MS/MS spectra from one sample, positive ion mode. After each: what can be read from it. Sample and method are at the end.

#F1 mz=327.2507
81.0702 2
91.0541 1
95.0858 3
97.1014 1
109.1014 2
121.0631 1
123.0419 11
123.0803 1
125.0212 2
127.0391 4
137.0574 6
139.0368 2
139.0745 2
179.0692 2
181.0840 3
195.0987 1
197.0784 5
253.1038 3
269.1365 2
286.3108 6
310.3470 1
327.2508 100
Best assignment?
[M+Na]+ of C17H36O4; a weak lead is 2-[2-(2-undecoxyethoxy)ethoxy]ethanol, CCCCCCCCCCCOCCOCCOCCO or something close to it. Likely class: Organooxygen compounds. This ion alone may not settle the call. (p = 0.65). Elutes at 779 s.
Peak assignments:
- 81.0702: C6H9+
- 91.0541: C7H7+
- 95.0858: C7H11+
- 97.1014: C7H13+
- 109.1014: C8H13+
- 123.0803: C8H11O+
- 327.2508: C17H36NaO4+ (precursor)

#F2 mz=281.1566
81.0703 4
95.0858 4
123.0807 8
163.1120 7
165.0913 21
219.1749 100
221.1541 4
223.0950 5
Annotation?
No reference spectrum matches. Ranked ion formulas (unconfirmed): C16H25O2S+ (92% of fragment height). Fragments with one fitting formula: 165.0913 C10H13O2+, 163.1120 C11H15O+, 123.0807 C8H11O+. Elutes at 712 s.

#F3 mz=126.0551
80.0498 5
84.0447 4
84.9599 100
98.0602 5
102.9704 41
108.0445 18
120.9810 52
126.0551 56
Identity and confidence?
C6H8NO2+; most likely C6H7NO2 as [M+H]+. No structure assigned. Some main peaks are unassigned, so the spectrum may be mixed. Elutes at 614 s.

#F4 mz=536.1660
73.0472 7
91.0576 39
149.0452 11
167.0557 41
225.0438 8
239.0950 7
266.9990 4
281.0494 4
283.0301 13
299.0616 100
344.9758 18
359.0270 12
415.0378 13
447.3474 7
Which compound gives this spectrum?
Likely siloxane background ion. (p = 0.95). Elutes at 861 s.

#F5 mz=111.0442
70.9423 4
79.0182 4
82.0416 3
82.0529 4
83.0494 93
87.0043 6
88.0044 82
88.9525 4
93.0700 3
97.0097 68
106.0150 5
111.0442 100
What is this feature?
Best ion formula, uncertain: C6H7O2+. Elutes at 959 s.

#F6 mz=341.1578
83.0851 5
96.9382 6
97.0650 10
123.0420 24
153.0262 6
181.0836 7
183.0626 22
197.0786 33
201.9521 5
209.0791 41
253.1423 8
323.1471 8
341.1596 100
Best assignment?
Best ion formula, uncertain: C15H26NaO7+. (p = 0.60). Elutes at 929 s.
Peak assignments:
- 83.0851: C6H11+
- 97.0650: C6H9O+
- 123.0420: C5H8NaO2+
- 181.0836: C8H14NaO3+
- 183.0626: C7H12NaO4+
- 197.0786: C8H14NaO4+
- 209.0791: C9H14NaO4+
- 253.1423: C12H22NaO4+ (loss of C3H4O3)
- 323.1471: C15H24NaO6+ (loss of H2O)
- 341.1596: C15H26NaO7+ (precursor)

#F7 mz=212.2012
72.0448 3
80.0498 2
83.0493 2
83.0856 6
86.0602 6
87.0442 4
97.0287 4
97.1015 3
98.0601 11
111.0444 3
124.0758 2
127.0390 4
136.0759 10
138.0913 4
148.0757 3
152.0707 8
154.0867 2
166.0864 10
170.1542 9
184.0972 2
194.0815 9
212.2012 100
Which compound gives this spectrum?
Best ion formula, uncertain: C13H26NO+. The call may need more than this one scan. Elutes at 674 s.

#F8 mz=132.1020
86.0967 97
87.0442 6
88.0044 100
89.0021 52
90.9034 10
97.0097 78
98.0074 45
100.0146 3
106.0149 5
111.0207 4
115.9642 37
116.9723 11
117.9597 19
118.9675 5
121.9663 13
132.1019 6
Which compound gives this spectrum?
Ion formula C6H14NO2+; adduct and structure open. Some main peaks are unassigned, so the spectrum may be mixed. Elutes at 788 s.

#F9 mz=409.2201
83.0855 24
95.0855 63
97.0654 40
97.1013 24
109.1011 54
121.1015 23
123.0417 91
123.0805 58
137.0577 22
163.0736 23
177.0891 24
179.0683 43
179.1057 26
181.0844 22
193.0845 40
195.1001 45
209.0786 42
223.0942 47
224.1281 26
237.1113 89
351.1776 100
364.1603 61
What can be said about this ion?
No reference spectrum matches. No confident formula. Fragments with one fitting formula: 123.0805 C8H11O+, 121.1015 C9H13+, 109.1011 C8H13+, 97.1013 C7H13+, 97.0654 C6H9O+, 95.0855 C7H11+, 83.0855 C6H11+. Elutes at 816 s.

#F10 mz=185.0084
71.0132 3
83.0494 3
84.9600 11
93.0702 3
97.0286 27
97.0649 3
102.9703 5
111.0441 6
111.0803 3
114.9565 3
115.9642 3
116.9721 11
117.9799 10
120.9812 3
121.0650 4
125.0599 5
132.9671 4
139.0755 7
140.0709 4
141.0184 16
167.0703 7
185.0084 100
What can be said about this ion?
[M+H]+ of C7H4O6; a weak lead is Chelidonic acid, O=C(O)c1cc(=O)cc(C(=O)O)o1 or something close to it. Elutes at 937 s.

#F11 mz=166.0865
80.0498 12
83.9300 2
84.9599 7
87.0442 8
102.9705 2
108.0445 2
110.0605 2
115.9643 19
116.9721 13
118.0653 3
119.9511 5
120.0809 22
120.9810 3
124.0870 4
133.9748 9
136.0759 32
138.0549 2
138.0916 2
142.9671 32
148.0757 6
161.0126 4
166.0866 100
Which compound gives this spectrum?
Ion formula C9H12NO2+; adduct and structure open. Elutes at 579 s.

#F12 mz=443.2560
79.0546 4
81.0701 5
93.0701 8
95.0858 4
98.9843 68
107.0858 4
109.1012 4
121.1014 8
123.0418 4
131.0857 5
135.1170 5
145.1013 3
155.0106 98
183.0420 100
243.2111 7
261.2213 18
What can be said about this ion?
Best ion formula, uncertain: C23H40O6P+. This ion alone may not settle the call. (p = 0.68). Elutes at 656 s.
Peak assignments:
- 81.0701: C6H9+
- 93.0701: C7H9+
- 98.9843: H4O4P+
- 109.1012: C8H13+
- 121.1014: C9H13+
- 131.0857: C10H11+
- 135.1170: C10H15+
- 155.0106: C3H8O5P+
- 183.0420: C5H12O5P+
- 243.2111: C18H27+
- 261.2213: C18H29O+

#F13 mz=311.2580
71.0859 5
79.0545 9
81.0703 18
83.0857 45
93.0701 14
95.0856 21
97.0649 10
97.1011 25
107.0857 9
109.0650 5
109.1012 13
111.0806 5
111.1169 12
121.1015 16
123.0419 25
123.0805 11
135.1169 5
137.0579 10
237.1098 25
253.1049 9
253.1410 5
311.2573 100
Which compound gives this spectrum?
Best ion formula, uncertain: C19H35O3+. (p = 0.85). Elutes at 690 s.
Peak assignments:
- 71.0859: C5H11+
- 79.0545: C6H7+
- 81.0703: C6H9+
- 83.0857: C6H11+
- 93.0701: C7H9+
- 95.0856: C7H11+
- 97.0649: C6H9O+
- 97.1011: C7H13+
- 107.0857: C8H11+
- 109.0650: C7H9O+
- 109.1012: C8H13+
- 111.0806: C7H11O+
- 111.1169: C8H15+
- 121.1015: C9H13+
- 123.0805: C8H11O+
- 135.1169: C10H15+
- 311.2573: C19H35O3+ (precursor)

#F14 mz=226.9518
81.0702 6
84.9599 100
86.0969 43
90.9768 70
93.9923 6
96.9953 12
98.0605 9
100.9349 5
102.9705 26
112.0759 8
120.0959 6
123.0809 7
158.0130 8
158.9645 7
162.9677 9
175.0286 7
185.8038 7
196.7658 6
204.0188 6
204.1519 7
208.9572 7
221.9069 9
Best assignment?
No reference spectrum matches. No confident formula. Elutes at 930 s.

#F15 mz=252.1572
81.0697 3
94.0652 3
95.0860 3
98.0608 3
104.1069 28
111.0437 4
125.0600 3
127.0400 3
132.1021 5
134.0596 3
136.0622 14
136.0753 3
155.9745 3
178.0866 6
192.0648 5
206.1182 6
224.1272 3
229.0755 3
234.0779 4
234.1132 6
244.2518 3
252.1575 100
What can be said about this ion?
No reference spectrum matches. No confident formula. Fragments with one fitting formula: 136.0622 C5H6N5+, 132.1021 C6H14NO2+, 104.1069 C5H14NO+, 95.0860 C7H11+, 81.0697 C6H9+. Elutes at 576 s.

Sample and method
Mass spectrometer: Q Exactive
Method: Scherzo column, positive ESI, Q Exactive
Run type: blank
Dataset: Tomato Endophyte Positive Mode
